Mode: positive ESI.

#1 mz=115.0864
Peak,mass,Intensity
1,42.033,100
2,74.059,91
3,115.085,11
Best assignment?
Ion formula probably C5H11N2O+. This scan alone may not settle the call. Confidence 0.68. tR 792 s.
Peak formulas, by exact mass: 42.033 C2H4N+ (C3H7NO lost); 74.059 C3H8NO+ (C2H3N lost); 115.085 C5H11N2O+ (precursor)

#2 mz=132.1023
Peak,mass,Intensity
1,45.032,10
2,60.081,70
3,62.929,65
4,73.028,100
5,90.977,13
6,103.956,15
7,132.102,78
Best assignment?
C6H14NO2+; most likely C6H14NO2 as [M]+. No structure assigned. Likely class: Organonitrogen compounds. Confidence 0.77. tR 800 s.
Chance of each structure: 2-formyloxyethyl(trimethyl)azanium, C[N+](C)(C)CCOC=O as [M]+: 44%; Beta-alanine betaine, C[N+](C)(C)CCC(=O)[O-] as [M+H]+: 11%; none of these: 45%
Peak formulas, by exact mass: 45.032 C2H5O+ (C4H9NO lost); 60.081 C3H10N+ (C3H4O2 lost); 73.028 C3H5O2+ (C3H9N lost); 132.102 C6H14NO2+ (precursor)

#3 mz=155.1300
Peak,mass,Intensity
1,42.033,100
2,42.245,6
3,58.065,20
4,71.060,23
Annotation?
C7H15N4+; most likely C7H14N4 as [M+H]+. No structure assigned. Confidence 0.91. tR 801 s.
Chance of each structure for C7H14N4 [M+H]+: 1,4-dimethyl-1,4-diazepane-5,7-diimine, CN1CCN(C)C(=N)CC1=N: 6%; 1-(1-cyanoethyl)-1,3,3-trimethylguanidine, CC(C#N)N(C)C(=N)N(C)C: 4%; none of these: 90%
Peak formulas, by exact mass: 42.033 C2H4N+ (C5H11N3 lost); 58.065 C3H8N+ (C4H7N3 lost); 71.060 C3H7N2+ (C4H8N2 lost)

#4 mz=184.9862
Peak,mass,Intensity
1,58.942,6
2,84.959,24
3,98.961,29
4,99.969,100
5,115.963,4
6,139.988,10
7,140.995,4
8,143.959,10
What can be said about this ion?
Likely inorganic or metal-containing ion. Confidence 0.80. tR 802 s.

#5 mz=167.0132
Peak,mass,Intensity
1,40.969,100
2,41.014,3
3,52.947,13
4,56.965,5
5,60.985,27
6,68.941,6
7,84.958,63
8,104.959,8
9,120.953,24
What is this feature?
Likely inorganic or metal-containing ion. Confidence 0.80. tR 805 s.

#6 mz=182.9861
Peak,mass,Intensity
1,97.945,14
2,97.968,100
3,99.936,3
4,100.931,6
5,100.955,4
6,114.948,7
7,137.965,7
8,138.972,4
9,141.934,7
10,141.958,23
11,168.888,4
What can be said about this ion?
Likely inorganic or metal-containing ion. Confidence 0.80. tR 805 s.

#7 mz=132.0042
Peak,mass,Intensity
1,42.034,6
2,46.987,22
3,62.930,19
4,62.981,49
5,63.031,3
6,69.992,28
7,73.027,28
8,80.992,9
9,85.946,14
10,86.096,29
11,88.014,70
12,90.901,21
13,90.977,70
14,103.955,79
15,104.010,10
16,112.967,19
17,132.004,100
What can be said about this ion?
Likely inorganic or metal-containing ion. This scan alone may not settle the call. Confidence 0.78. tR 806 s.

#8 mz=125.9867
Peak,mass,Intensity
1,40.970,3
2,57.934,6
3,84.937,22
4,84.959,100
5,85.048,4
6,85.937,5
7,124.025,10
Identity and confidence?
Likely inorganic or metal-containing ion. This scan alone may not settle the call. Confidence 0.67. tR 807 s.

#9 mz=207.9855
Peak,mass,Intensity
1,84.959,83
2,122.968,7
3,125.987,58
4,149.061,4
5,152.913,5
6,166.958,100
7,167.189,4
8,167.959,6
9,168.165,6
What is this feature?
Likely inorganic or metal-containing ion. Confidence 0.80. tR 810 s.

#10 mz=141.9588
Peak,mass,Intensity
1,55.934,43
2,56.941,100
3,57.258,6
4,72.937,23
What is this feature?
Likely inorganic or metal-containing ion. Confidence 0.80. tR 811 s.

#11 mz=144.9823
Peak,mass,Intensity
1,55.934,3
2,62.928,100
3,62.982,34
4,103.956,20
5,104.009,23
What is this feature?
Likely inorganic or metal-containing ion. Confidence 0.80. tR 812 s.

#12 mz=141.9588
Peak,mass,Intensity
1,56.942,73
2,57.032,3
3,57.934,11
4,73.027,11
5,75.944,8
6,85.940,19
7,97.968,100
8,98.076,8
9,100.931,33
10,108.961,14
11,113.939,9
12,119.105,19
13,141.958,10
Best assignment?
Likely inorganic or metal-containing ion. Confidence 0.80. tR 814 s.

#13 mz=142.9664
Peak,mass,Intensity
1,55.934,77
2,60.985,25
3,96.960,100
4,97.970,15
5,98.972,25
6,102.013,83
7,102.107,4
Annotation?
[M+H]+ of C3H4Cl2O2; a weak lead is Dalapon, CC(Cl)(Cl)C(=O)O or something close to it. tR 821 s.

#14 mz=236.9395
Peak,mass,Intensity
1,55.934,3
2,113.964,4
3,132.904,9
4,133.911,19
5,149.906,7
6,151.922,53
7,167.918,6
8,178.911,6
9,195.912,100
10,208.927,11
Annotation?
Likely inorganic or metal-containing ion. Confidence 0.80. tR 830 s.

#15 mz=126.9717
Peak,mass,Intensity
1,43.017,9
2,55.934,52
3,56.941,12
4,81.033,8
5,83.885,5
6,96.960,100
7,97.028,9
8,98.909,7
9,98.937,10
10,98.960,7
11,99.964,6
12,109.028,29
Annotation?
Ion formula probably C3H5Cl2O+. This scan alone may not settle the call. Confidence 0.63. tR 831 s.
Chance of each structure for C3H4Cl2O [M+H]+: Bis(chloromethyl) ketone, O=C(CCl)CCl: 17%; none of these: 83%
Peak formulas, by exact mass: 43.017 C2H3O+ (CH2Cl2 lost); 96.960 C2H3Cl2+ (CH2O lost)

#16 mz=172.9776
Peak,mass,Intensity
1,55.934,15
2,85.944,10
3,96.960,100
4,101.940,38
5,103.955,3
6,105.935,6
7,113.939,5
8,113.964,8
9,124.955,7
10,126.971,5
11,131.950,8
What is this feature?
Likely inorganic or metal-containing ion. Confidence 0.80. tR 831 s.

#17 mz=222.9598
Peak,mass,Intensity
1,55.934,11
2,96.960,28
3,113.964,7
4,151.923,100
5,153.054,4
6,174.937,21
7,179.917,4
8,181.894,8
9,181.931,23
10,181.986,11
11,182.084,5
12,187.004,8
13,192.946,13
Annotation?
Likely inorganic or metal-containing ion. Confidence 0.80. tR 838 s.

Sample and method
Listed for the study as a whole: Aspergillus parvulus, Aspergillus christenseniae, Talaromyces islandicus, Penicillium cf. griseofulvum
MS platform: 6545 Q-TOF LC/MS
Study design: Screening of filamentous fungi for production of quinones (toluquinone, terreic acid, anthraquinones) on several agar and liquid media. Extracts of colonies, agar or supernatant were analysed by UHPLC-DAD-QTOF MS to see which strains and media yield the quinones.
Data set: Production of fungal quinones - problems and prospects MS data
Keywords: Penicillium, quinones, toluquinone, terreic acid, anthraquinones
